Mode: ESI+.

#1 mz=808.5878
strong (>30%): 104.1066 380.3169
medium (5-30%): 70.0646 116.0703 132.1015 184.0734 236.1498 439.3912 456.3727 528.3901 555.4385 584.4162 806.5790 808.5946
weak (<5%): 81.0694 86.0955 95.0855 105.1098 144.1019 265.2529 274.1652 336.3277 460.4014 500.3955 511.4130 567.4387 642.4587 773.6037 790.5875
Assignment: Small ions: 116.0703 C5H10NO2+, 104.1066 C5H14NO+, 70.0646 C4H8N+. It comes off at 20.1 min.

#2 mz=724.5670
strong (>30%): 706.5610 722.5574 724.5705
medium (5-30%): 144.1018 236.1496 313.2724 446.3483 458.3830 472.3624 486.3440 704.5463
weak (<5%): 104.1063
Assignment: Small ions: 144.1018 C7H14NO2+, 104.1063 C5H14NO+. It comes off at 20.1 min.

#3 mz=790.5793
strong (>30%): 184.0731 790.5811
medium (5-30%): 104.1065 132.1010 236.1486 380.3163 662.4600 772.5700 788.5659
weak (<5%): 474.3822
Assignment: Neutral losses: H2O to 772.5700. Small ions: 104.1065 C5H14NO+. It comes off at 20.2 min.

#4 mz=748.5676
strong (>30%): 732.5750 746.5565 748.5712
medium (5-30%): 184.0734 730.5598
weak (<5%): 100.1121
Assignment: Tentative formulas, best first: C44H78NO8+ 0.63; C42H79NNaO8+ 0.22. The first would be C44H77NO8 as [M+H]+. Under C44H78NO8+: fragments: 730.5598 C44H76NO7+, 100.1121 C6H14N+. It comes off at 20.3 min.

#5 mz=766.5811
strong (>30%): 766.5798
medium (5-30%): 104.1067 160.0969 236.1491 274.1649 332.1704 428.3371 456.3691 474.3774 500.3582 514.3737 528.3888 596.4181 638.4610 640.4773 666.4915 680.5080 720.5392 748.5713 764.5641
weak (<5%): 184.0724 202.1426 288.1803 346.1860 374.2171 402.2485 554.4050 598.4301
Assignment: Neutral losses: H2O to 748.5713, C2H6O to 720.5392. Small ions: 160.0969 C7H14NO3+, 104.1067 C5H14NO+. It comes off at 20.3 min.

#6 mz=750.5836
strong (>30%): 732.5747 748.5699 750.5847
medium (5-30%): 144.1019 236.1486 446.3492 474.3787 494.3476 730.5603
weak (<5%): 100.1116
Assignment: Tentative formulas, best first: C44H80NO8+ 0.83. The first would be C44H79NO8 as [M+H]+. Under C44H80NO8+: peaks explained: 732.5747 C44H78NO7+, 494.3476 C28H48NO6+, 474.3787 C26H52NO6+, 236.1486 C10H22NO5+, 144.1019 C7H14NO2+, 100.1116 C6H14N+. Neutral losses: H2O to 732.5747. It comes off at 20.3 min.

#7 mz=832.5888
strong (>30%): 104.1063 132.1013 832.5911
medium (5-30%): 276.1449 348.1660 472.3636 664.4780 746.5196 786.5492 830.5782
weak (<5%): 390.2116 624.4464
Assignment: Neutral losses: C2H6O to 786.5492. Small ions: 104.1063 C5H14NO+. It comes off at 20.3 min.

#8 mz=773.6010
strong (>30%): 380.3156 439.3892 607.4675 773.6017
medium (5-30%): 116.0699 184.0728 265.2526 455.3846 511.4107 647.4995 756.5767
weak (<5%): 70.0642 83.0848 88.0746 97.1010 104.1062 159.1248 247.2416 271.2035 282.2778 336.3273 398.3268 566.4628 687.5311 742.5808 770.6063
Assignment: Neutral losses: NH3 to 756.5767. Small ions: 116.0699 C5H10NO2+. It comes off at 20.4 min.

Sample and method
Source: Dichothrix
Mass spectrometer: impact II
Preparation in this study: Organic extracts (MeOH; BuOH and EtOAc fractions of Dichothrix) analyzed by LC-MS/MS on a Bruker impact II.
This injection: extract: butanol
Data set: Sea Urchin Feeding studies
Keywords: cyanobacteria, algae, sea urchin, molassamide, dictyol B
